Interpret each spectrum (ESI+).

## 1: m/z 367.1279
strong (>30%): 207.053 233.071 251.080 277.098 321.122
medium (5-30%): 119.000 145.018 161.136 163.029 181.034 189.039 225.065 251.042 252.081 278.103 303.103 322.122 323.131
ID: Mass differences fit CH2O2 to 321.122. Formula candidates: C12H23N4O7S+ (score 0.13, explains 90%). Retention 118 s.

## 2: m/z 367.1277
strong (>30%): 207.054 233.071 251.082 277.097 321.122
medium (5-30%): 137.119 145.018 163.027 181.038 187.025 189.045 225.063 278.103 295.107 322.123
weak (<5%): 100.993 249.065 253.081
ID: Mass differences fit CH2O2 to 321.122. Formula candidates: C12H23N4O7S+ (score 0.10, explains 93%). Retention 120 s.

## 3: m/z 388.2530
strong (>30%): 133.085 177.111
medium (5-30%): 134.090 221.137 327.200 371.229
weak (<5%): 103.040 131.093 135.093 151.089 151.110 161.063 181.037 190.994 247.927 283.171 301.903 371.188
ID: [M+NH4]+ of C16H34O9, probably Octaethylene glycol, OCCOCCOCCOCCOCCOCCOCCOCCO. Likely class: Organooxygen compounds. (p = 0.88). Retention 164 s.
Ranked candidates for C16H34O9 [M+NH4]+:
  Octaethylene glycol, OCCOCCOCCOCCOCCOCCOCCOCCO (0.88)
  something else (0.12)
Assigned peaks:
  371.229 C16H35O9+ (NH3 lost)
  327.200 C14H31O8+ (*OCCOCCOCCOCCOCCOCCOCCO)
  177.111 C8H17O4+ (*CCOCCOCCOCCO)
  133.085 C6H13O3+ (*CCOCCOCCO)
  103.040 C4H7O3+

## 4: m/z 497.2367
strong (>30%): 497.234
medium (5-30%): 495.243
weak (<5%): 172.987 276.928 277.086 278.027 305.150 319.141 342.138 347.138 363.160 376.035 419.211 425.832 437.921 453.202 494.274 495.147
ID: Composition C20H42KO11+; not identified further. Another ion of the same compound would help confirm this. Retention 178 s.

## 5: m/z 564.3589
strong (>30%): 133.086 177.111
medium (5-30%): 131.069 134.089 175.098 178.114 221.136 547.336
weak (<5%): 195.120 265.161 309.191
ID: [M+NH4]+ of C24H50O13, probably dodecaethylene glycol, OCCOCCOCCOCCOCCOCCOCCOCCOCCOCCOCCOCCO. Likely class: Organooxygen compounds. (p = 0.88). Retention 190 s.
Ranked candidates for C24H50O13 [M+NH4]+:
  dodecaethylene glycol, OCCOCCOCCOCCOCCOCCOCCOCCOCCOCCOCCOCCO (0.88)
  something else (0.12)
Assigned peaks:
  547.336 C24H51O13+ (NH3 lost)
  221.136 C10H21O5+ (*CCOCCOCCOCCOCCO)
  177.111 C8H17O4+ (*CCOCCOCCOCCO)
  133.086 C6H13O3+ (*CCOCCOCCO)
  131.069 C6H11O3+

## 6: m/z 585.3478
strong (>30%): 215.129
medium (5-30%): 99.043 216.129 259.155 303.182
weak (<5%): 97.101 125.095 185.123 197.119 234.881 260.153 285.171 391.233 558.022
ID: Likely formula C27H52O13 ([M+H]+, ion C27H53O13+). A better scan would help confirm this. (p = 0.88). Retention 247 s.
Ranked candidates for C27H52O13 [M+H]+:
  O=C(O)CCCCCCCC(=O)OCCOCCOCCOCCOCCOCCOCCOCCOCCO (in silico) (0.07)
  O=C(CCCCCCCC(=O)OCCOCCOCCOCCOCCO)OCCOCCOCCOCCO (in silico) (0.07)
  something else (0.86)
Assigned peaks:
  259.155 C13H23O5+
  215.129 C11H19O4+
  99.043 C5H7O2+

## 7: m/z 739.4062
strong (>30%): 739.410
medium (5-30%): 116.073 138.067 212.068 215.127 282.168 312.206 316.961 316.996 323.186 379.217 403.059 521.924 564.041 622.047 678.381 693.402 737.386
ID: Ion formula probably C33H64NaO16+. Another ion of the same compound would help confirm this. Retention 254 s.

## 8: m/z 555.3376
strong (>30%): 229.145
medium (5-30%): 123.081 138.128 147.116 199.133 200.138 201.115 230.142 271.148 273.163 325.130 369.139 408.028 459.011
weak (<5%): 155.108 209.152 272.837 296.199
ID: Composition C26H51O12+; not identified further. A better scan would help confirm this. Retention 260 s.

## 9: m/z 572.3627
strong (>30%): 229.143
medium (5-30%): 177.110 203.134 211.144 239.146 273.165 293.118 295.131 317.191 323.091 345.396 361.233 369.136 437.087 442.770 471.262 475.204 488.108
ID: [M+NH4]+ of C26H50O12; best candidate, uncertain: O=C(CCCCCCCCC(=O)OCCOCCOCCOCCO)OCCOCCOCCOCCO. A better scan would help confirm this. (p = 0.61). Retention 260 s.
Ranked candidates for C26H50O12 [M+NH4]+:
  O=C(CCCCCCCCC(=O)OCCOCCOCCOCCO)OCCOCCOCCOCCO (0.61)
  something else (0.39)
Assigned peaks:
  295.131 C19H19O3+
  293.118 C19H17O3+
  273.165 C21H21+
  229.143 C12H21O4+

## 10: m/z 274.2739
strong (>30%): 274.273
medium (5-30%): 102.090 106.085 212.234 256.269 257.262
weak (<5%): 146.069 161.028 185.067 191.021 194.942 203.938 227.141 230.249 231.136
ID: Composition C16H36NO2+; not identified further. A better scan would help confirm this. Retention 297 s.

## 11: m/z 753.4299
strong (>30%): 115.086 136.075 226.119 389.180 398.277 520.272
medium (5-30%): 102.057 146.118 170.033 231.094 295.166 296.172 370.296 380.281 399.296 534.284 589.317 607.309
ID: Low-mass fragments fit 146.118 C7H16NO2+, 115.086 C5H11N2O+. Formula candidates: C33H57N10O10+ (score 0.13, explains 96%). Retention 354 s.

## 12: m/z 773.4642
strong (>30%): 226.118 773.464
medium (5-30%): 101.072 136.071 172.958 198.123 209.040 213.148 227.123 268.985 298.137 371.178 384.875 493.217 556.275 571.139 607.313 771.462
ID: Low-mass fragments fit 101.072 C4H9N2O+. Retention 358 s.

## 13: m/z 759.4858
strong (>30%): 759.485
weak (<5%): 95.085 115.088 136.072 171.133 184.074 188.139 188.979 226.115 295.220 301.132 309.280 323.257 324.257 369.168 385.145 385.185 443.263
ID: Low-mass fragments fit 95.085 C7H11+. Retention 392 s.

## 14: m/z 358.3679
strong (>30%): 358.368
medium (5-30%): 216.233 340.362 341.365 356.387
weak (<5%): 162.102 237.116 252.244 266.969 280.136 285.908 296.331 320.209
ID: Composition C22H48NO2+; not identified further. Retention 401 s.

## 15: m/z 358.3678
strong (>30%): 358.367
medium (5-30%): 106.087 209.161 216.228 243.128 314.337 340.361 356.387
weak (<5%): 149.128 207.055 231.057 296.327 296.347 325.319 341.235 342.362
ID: Ion formula probably C22H48NO2+. Retention 403 s.

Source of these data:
Species: Actinomycetes
Preparation in this study: Actinomycete culture extracts (ethyl acetate, DCM/MeOH and other fractions); UltiMate 3000 UPLC with Bruker Maxis Q-TOF, ESI.
Data set: T ISH SEVEN STRAIN MODELLING
